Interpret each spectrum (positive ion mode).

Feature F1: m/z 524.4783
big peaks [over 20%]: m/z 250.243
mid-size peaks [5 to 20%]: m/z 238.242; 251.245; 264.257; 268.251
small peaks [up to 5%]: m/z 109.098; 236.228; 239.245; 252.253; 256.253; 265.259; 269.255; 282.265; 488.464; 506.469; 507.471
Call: Candidate ion formulas, none certain: C31H62N3O3+ 0.10. Retention time: 754 s.

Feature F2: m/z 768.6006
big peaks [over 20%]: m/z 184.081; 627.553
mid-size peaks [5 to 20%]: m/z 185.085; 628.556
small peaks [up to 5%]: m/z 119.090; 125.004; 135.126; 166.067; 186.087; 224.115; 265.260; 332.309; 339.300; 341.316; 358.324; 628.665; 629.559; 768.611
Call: Best ion formula, uncertain: C41H84N3NaO6P+. Another ion of the same compound would help confirm this. Retention time: 769 s.

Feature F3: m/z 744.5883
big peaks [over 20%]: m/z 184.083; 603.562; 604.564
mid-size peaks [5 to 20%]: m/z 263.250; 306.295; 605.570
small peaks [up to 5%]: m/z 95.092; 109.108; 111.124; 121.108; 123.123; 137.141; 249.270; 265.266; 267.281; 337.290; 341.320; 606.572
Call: Ion C42H83NO7P+, likely [M+H]+ of C42H82NO7P; structure open. Retention time: 974 s.

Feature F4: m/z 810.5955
big peaks [over 20%]: m/z 184.075
mid-size peaks [5 to 20%]: m/z 146.982; 185.079; 341.303 [C21H41O3+]; 604.534 [C38H70NO4+]; 625.513 [C34H74O7P+]; 627.531; 629.547; 749.502; 750.512; 808.579
small peaks [up to 5%]: m/z 95.086 [C7H11+]; 104.110; 125.001; 603.533; 626.520; 628.533; 810.600 [C46H85NO8P+ (precursor)]
Call: Ion C46H85NO8P+, likely [M+H]+ of C46H84NO8P; structure open. Retention time: 992 s.

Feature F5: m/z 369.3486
big peaks [over 20%]: m/z 105.070 [C8H9+]; 109.102 [C8H13+]; 119.086 [C9H11+]; 133.101 [C10H13+]; 135.117 [C10H15+]; 147.117 [C11H15+]; 149.132 [C11H17+]; 161.132; 175.147; 369.347
mid-size peaks [5 to 20%]: m/z 95.086 [C7H11+]; 107.086 [C8H11+]; 121.102 [C9H13+]; 123.117 [C9H15+]; 159.116; 187.148 [C14H19+]; 215.178 [C16H23+]; 259.240
Call: [M+H-2H2O]+ of C27H48O2; a weak lead is 5beta-cholestane-3alpha,7alpha-diol, CC(C)CCCC(C)C1CCC2C3C(O)CC4CC(O)CCC4(C)C3CCC12C or something close to it. Retention time: 727 s.
Candidates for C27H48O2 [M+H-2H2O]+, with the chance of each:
  0.13 5-beta-cholestan-3-beta,6-beta-diol, CC(C)CCCC(C)C1CCC2C3CC(O)C4CC(O)CCC4(C)C3CCC12C
  0.06 CC(C)CCCC(C)C1CCC2C3CCC4CC(O)CC(O)C4(C)C3CCC12C
  0.05 5beta-cholestane-3alpha,7alpha-diol, CC(C)CCCC(C)C1CCC2C3C(O)CC4CC(O)CCC4(C)C3CCC12C
  0.05 5alpha-Hydroxycholesterol, CC(C)CCCC(C)C1CCC2C3CCC4(O)CC(O)CCC4(C)C3CCC12C
  0.71 something else

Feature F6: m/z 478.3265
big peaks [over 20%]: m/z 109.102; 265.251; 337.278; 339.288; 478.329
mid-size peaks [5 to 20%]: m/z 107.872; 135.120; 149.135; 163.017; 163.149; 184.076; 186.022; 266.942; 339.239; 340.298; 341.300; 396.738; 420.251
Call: Small ions: 163.149 C12H19+, 109.102 C8H13+. Retention time: 980 s.

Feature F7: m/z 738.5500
big peaks [over 20%]: m/z 184.075; 738.550 [C42H77NO7P+ (precursor)]
mid-size peaks [5 to 20%]: m/z 185.078; 186.077; 263.242; 597.490; 599.506 [C39H67O4+]; 683.499 [C39H72O7P+ loss of C3H5N]; 735.578
small peaks [up to 5%]: m/z 93.073; 107.090; 266.280; 274.093; 559.499; 598.506; 601.515; 681.495; 734.567
Call: Tentatively the lipid PC O-34:5 (C42H76NO7P, [M+H]+). This scan alone may not settle the call. Retention time: 676 s.

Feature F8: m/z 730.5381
big peaks [over 20%]: m/z 184.067; 337.260; 338.265; 339.275; 392.277
mid-size peaks [5 to 20%]: m/z 109.095; 123.112; 149.128; 185.070; 263.229; 294.306; 307.287; 340.281; 393.283; 544.473 [C35H62NO3+]; 587.513; 589.524 [C38H69O4+]; 591.507
Call: Best ion formula, uncertain: C40H77NO8P+. Retention time: 657 s.

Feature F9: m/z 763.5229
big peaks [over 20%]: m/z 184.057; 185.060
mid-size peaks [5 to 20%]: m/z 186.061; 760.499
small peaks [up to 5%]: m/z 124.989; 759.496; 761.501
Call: Best ion formula, uncertain: C42H77NaO8P+. Another ion of the same compound would help confirm this. Retention time: 732 s.

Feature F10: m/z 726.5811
big peaks [over 20%]: m/z 337.292 [C25H37+]; 338.298; 361.293; 390.301 [C24H40NO3+]; 585.553
mid-size peaks [5 to 20%]: m/z 95.093; 105.077; 137.142; 263.250; 279.285; 306.297; 339.304 [C25H39+]; 362.301; 363.313; 364.280; 460.310; 583.544; 589.550
Call: Best ion formula, uncertain: C42H81NO6P+. Another ion of the same compound would help confirm this. Retention time: 770 s.

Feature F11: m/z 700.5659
big peaks [over 20%]: m/z 184.074; 264.268; 265.271
mid-size peaks [5 to 20%]: m/z 252.269; 282.278; 339.289; 504.513; 520.505; 521.506; 682.555
small peaks [up to 5%]: m/z 256.261; 266.274; 313.273; 490.495; 502.494; 503.499; 563.531; 683.555
Call: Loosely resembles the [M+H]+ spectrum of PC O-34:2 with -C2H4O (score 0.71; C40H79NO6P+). Mass differences fit C6H12O6 to 520.505. Retention time: 693 s.

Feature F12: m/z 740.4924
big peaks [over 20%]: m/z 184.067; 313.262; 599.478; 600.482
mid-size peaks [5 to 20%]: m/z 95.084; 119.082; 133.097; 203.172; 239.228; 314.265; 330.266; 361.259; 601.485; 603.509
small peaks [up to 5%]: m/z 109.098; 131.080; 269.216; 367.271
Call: Mass differences fit C2H8NO4P to 599.478. Small ions: 133.097 C5H13N2O2+. Retention time: 729 s.

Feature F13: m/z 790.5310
big peaks [over 20%]: m/z 184.073 [C5H15NO4P+]; 649.509 [C39H69O7+]
mid-size peaks [5 to 20%]: m/z 185.074; 603.525; 604.529; 605.541; 650.512
small peaks [up to 5%]: m/z 109.101; 124.999; 135.117; 186.078; 265.250; 339.286; 341.299; 354.277; 606.543; 651.515; 787.591
Call: Best ion formula, uncertain: C41H77NO11P+. Retention time: 728 s.

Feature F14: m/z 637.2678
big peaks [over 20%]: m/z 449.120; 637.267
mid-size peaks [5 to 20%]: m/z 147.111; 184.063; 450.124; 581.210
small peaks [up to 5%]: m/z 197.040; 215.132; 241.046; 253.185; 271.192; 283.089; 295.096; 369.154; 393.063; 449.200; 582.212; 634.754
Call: Mass differences fit C4H8 to 581.210. Retention time: 638 s.

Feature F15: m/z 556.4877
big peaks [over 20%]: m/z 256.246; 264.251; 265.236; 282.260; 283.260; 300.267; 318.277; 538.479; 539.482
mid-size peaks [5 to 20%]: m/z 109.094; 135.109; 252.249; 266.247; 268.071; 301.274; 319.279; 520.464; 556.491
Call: Mass differences fit H2O to 538.479. Retention time: 745 s.

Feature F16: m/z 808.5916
big peaks [over 20%]: m/z 146.985 [C4H4O4P+]; 184.077 [C12H10NO+]; 625.523; 626.526; 749.517 [C41H75NaO8P+ loss of C3H9N]; 808.591 [C44H84NNaO8P+ (precursor)]
mid-size peaks [5 to 20%]: m/z 603.541 [C39H71O4+]; 604.542; 627.532; 750.519
small peaks [up to 5%]: m/z 125.003; 147.988; 185.080; 208.002; 265.258; 467.259; 605.550; 751.521
Call: Best ion formula, uncertain: C44H84NNaO8P+. Another ion of the same compound would help confirm this. Retention time: 976 s.

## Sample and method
Organism: Homo sapiens
MS platform: maXis
Study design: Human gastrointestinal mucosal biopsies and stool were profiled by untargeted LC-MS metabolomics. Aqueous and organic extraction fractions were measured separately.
Method: organic extract, maXis
Material: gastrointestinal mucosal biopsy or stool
Data set: Human dataset
